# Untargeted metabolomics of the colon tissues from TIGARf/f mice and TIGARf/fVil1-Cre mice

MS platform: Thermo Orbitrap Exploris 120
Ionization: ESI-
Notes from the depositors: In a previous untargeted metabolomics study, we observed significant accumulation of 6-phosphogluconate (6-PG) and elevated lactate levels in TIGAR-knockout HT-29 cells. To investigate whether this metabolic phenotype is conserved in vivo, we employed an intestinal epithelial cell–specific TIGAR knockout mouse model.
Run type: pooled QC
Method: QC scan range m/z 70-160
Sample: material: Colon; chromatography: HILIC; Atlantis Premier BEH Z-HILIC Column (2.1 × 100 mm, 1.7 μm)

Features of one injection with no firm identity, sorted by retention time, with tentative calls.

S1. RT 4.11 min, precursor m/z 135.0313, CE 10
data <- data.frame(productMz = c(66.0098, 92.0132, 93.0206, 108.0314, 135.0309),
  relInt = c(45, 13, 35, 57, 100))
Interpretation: The ion is C5H3N4O-. The spectrum may be mixed.

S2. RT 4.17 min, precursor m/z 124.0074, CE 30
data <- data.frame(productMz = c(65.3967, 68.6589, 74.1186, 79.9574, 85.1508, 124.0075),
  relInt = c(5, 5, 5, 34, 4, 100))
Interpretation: C2H6NO3S-; most likely C2H7NO3S as [M-H]-. No structure assigned. This scan alone may not settle the call. The spectrum may be mixed.
Structure candidates for C2H7NO3S [M-H]-, most likely first: Taurine, NCCS(=O)(=O)O 0.23 | dimethylsulfamic acid, CN(C)S(=O)(=O)O 0.06 | other 0.71

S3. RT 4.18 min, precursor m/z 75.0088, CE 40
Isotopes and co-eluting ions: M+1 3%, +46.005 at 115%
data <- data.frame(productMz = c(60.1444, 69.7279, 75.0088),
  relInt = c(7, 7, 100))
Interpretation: Best ion formula, uncertain: C2H3O3-. Another ion of the same compound would help confirm this.

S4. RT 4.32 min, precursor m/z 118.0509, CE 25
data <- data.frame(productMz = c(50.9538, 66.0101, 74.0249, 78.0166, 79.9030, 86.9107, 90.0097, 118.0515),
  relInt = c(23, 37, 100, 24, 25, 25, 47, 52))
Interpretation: Tentatively threonine, CC(O)C(N)C(=O)O or a related isomer (C4H9NO3, [M-H]-). The spectrum may be mixed.

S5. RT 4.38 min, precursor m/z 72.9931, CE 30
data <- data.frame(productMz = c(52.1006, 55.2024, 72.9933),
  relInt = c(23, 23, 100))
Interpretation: Best ion formula, uncertain: C2HO3-. Another ion of the same compound would help confirm this. The spectrum may be mixed.

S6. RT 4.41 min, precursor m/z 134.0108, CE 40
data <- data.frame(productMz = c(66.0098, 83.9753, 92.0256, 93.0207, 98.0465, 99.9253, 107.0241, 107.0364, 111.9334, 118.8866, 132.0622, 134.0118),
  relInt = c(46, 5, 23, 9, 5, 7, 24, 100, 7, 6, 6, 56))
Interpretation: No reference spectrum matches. No formula scored well. The spectrum may be mixed.

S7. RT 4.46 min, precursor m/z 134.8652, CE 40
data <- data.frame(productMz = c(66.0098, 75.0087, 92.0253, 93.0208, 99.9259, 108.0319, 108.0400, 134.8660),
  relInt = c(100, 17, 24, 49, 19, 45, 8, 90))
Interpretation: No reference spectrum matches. No formula scored well. The spectrum may be mixed.

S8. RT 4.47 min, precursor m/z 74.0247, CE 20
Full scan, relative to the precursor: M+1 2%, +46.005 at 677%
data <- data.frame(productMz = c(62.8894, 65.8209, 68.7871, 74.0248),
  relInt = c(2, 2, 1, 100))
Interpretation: The ion is C2H4NO2-. This scan alone may not settle the call.

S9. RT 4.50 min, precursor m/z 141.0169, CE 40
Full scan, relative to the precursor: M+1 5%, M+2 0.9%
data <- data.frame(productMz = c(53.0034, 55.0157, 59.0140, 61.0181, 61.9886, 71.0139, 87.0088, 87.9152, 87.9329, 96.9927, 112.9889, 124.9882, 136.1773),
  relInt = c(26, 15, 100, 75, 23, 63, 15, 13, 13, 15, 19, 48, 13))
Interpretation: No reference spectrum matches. No formula scored well. Losses from the precursor: C3H2O3 to 55.0157. Small ions: 87.0088 C3H3O3-, 71.0139 C3H3O2-, 59.0140 C2H3O2-.

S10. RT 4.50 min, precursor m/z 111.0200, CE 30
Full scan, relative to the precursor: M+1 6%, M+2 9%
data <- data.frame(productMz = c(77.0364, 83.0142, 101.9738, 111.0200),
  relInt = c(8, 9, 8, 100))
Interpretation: C4H3N2O2-; most likely C4H4N2O2 as [M-H]-. No structure assigned.

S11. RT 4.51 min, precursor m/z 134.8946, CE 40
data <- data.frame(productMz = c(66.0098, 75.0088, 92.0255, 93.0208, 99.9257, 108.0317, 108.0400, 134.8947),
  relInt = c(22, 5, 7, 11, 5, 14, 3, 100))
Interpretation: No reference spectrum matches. No formula scored well. The spectrum may be mixed.

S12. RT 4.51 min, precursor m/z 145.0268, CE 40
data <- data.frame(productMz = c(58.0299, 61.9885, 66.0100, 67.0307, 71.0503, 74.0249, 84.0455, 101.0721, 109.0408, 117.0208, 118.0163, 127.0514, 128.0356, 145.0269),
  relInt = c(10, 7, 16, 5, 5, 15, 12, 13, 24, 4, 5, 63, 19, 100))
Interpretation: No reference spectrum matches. No formula scored well. Small ions: 74.0249 C2H4NO2-, 67.0307 C3H3N2-, 58.0299 C2H4NO-. The spectrum may be mixed.

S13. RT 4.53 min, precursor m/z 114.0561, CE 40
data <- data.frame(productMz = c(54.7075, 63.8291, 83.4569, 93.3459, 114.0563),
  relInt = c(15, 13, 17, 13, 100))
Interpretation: Best ion formula, uncertain: C5H8NO2-. This scan alone may not settle the call.

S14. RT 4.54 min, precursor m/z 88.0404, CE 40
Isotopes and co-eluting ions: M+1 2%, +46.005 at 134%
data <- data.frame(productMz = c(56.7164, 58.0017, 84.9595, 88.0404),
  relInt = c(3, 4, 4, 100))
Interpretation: Best ion formula, uncertain: C3H6NO2-. May be an in-source fragment.

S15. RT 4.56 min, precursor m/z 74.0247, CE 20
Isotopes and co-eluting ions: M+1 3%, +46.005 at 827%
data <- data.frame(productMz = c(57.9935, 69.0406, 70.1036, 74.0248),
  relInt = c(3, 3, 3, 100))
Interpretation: C2H4NO2-; most likely C2H5NO2 as [M-H]-. No structure assigned.

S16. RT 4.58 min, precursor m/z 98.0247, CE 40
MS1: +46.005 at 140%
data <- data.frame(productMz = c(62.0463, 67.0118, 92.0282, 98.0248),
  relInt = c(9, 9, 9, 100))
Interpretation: Best ion formula, uncertain: C4H4NO2-.
